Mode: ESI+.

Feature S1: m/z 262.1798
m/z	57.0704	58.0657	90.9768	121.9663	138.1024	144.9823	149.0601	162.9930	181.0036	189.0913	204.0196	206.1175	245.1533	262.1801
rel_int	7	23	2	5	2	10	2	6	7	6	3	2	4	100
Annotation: C16H24NO2+; most likely C16H23NO2 as [M+H]+. No structure assigned. This scan alone may not settle the call. RT 8.2 min.
Peak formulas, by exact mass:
57.0704 C4H9+
58.0657 C3H8N+
149.0601 C9H9O2+
189.0913 C12H13O2+ (C4H11N lost)
206.1175 C12H16NO2+ (C4H8 lost)
245.1533 C16H21O2+ (NH3 lost)
262.1801 precursor

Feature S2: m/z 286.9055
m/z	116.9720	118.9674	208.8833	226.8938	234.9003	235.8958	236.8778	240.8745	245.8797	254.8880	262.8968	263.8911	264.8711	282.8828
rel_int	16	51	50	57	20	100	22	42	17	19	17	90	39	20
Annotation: Reads as inorganic or metal-containing ion. RT 8.2 min.

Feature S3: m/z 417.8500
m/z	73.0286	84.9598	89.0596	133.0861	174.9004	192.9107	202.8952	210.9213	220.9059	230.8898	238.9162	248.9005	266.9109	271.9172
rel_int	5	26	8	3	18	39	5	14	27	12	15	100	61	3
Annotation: Reads as inorganic or metal-containing ion. RT 8.3 min.

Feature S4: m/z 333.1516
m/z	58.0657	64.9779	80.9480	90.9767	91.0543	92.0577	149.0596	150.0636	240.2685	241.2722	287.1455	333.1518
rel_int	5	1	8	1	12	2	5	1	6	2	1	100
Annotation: Ion formula C13H26NaO8+; adduct and structure open. This ion alone may not settle the call. RT 8.2 min.

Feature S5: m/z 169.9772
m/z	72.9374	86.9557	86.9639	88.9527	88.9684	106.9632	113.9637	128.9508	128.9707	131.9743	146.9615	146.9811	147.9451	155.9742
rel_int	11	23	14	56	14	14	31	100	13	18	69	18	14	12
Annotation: Reads as inorganic or metal-containing ion. RT 8.3 min.

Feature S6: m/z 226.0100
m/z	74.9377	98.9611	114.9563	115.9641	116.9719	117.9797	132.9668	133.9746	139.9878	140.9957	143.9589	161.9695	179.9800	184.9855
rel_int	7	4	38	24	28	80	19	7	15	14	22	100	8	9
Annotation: Reads as inorganic or metal-containing ion. RT 8.2 min.

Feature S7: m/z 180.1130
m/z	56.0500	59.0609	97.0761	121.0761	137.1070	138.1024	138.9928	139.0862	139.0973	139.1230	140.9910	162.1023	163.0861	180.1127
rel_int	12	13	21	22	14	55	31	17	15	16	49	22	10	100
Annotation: Best ion formula, uncertain: C9H14N3O+. RT 8.2 min.
Peak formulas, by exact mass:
56.0500 C3H6N+
59.0609 C2H7N2+
97.0761 C5H9N2+ (C4H5NO lost)
121.0761 C7H9N2+ (C2H5NO lost)
137.1070 C8H13N2+ (HNCO lost)
138.1024 C7H12N3+ (C2H2O lost)
139.0862 C7H11N2O+ (C2H3N lost)
162.1023 C9H12N3+ (H2O lost)
163.0861 C9H11N2O+ (NH3 lost)
180.1127 precursor

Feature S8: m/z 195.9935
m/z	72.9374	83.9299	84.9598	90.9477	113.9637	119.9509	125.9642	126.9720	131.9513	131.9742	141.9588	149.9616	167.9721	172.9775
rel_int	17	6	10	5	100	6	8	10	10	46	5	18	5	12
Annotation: Reads as inorganic or metal-containing ion. RT 8.3 min.

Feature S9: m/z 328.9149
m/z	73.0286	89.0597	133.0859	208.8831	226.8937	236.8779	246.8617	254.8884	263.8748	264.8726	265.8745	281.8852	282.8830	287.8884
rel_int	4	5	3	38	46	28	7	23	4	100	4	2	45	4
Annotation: Reads as inorganic or metal-containing ion. RT 8.3 min.

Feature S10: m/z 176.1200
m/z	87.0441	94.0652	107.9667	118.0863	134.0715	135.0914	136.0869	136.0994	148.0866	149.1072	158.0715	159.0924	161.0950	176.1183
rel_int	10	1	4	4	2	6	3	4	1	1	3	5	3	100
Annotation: Best ion formula, uncertain: C10H14N3+. RT 8.2 min.
Peak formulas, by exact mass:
94.0652 C6H8N+ (C4H6N2 lost)
134.0715 C7H8N3+ (C3H6 lost)
135.0914 C8H11N2+ (C2H3N lost)
136.0869 C7H10N3+ (C3H4 lost)
136.0994 C8H12N2+•
148.0866 C8H10N3+ (C2H4 lost)
149.1072 C9H13N2+ (HCN lost)
159.0924 C10H11N2+ (NH3 lost)
161.0950 C9H11N3+•
176.1183 precursor

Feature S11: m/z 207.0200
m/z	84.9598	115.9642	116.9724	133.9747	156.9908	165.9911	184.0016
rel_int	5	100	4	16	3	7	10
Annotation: Reads as inorganic or metal-containing ion. This scan alone may not settle the call. RT 8.2 min.

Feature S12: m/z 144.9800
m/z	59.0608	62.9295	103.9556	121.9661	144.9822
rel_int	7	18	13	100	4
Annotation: Reads as inorganic or metal-containing ion. This scan alone may not settle the call. RT 8.2 min.

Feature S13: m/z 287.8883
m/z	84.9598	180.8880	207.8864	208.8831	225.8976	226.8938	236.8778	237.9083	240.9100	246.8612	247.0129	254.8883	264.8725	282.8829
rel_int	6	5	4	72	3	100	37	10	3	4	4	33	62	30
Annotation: Reads as inorganic or metal-containing ion. RT 8.3 min.

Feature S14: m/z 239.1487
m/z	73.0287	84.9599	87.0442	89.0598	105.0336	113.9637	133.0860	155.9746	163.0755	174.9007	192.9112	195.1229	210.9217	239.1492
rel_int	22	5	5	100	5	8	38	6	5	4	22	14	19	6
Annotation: Likely pentaethylene glycol, OCCOCCOCCOCCOCCO (C10H22O6, [M+H]+). Class: Organooxygen compounds. RT 8.3 min.
Peak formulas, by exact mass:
73.0287 C3H5O2+
87.0442 C4H7O2+
89.0598 C4H9O2+
105.0336 C7H5O+
133.0860 C6H13O3+
195.1229 C8H19O5+ (C2H4O lost)
239.1492 precursor
Candidates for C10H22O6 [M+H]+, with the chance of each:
pentaethylene glycol, OCCOCCOCCOCCOCCO, p=0.83
something else, p=0.17

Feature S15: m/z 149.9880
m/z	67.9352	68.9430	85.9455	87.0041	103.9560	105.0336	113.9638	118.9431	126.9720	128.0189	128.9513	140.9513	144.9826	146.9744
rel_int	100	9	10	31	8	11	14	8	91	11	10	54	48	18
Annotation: Reads as inorganic or metal-containing ion. RT 8.3 min.

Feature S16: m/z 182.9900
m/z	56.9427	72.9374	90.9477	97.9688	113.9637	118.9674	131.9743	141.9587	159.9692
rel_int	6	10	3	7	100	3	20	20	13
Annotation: Reads as inorganic or metal-containing ion. RT 8.2 min.

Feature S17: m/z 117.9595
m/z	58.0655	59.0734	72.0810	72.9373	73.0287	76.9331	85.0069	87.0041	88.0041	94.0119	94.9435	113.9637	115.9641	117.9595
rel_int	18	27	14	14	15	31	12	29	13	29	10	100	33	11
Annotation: Mass differences fit CH3NO to 72.9373. Formula: undetermined. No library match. RT 8.2 min.

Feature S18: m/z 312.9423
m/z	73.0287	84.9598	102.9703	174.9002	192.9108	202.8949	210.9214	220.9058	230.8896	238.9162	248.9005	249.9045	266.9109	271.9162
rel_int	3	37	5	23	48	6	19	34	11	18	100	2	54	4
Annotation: Reads as inorganic or metal-containing ion. RT 8.3 min.

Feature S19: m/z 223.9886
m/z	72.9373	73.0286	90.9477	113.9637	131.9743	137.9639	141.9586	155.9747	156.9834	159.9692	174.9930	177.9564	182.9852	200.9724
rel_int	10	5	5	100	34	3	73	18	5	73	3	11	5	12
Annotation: Reads as inorganic or metal-containing ion. RT 8.3 min.

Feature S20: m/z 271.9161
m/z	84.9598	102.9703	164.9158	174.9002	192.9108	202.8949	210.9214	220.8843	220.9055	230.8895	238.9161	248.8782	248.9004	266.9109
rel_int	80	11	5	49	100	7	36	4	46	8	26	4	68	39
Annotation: Reads as inorganic or metal-containing ion. RT 8.3 min.

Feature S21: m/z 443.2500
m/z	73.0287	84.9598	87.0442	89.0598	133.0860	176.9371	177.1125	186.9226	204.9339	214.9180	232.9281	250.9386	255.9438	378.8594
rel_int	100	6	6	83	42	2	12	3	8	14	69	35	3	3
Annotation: Best ion formula, uncertain: C19H39O11+. RT 8.3 min.
Peak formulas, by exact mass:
73.0287 C3H5O2+
87.0442 C4H7O2+
89.0598 C4H9O2+
133.0860 C6H13O3+
177.1125 C8H17O4+
Candidates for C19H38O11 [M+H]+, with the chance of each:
O=COCCOCCOCCOCCOCCOCCOCCOCCOCCO (in silico), p=0.14
something else, p=0.86

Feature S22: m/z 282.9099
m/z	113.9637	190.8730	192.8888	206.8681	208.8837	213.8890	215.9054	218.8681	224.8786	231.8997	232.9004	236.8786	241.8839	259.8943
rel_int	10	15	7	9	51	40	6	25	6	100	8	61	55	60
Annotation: Reads as inorganic or metal-containing ion. RT 8.3 min.

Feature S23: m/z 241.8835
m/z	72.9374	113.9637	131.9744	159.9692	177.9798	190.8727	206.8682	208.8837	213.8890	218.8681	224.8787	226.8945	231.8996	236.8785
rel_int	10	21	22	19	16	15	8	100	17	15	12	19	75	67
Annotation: Reads as inorganic or metal-containing ion. RT 8.3 min.

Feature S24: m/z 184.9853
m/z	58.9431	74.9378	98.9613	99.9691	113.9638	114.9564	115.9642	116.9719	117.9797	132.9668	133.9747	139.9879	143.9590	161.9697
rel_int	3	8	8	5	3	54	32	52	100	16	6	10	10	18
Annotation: Reads as inorganic or metal-containing ion. RT 8.2 min.

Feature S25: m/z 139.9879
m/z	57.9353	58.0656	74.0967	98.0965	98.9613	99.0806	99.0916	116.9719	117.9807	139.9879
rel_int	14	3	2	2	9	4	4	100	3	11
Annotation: Probably not a sample metabolite as such: nickel adduct ion, NiC4H6N2+. RT 8.2 min.

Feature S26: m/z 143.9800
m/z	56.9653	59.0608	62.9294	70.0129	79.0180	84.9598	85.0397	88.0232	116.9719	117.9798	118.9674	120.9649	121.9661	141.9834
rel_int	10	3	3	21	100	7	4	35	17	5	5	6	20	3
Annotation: Reads as inorganic or metal-containing ion. RT 8.2 min.

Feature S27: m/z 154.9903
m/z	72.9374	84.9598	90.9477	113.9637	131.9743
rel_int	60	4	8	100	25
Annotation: Reads as inorganic or metal-containing ion. RT 8.3 min.

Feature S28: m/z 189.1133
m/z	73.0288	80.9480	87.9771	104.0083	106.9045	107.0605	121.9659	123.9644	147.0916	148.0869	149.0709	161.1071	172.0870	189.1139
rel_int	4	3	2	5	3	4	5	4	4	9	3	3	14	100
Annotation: Ion formula C10H13N4+; adduct and structure open. RT 8.2 min.

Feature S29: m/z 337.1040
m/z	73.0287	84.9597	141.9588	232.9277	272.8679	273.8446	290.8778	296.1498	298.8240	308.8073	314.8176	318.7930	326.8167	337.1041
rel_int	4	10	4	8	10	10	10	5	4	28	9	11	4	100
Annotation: Best ion formula, uncertain: C18H18NaO5+. This ion alone may not settle the call. RT 8.3 min.

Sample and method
Source given for the study: environmental samples
MS platform: Q Exactive
Preparation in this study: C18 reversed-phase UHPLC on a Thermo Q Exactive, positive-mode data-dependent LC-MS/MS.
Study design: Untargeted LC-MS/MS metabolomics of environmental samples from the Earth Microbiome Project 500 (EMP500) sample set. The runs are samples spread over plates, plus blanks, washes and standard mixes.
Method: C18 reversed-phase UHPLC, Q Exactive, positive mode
Study: EMP 500 Metabolomics
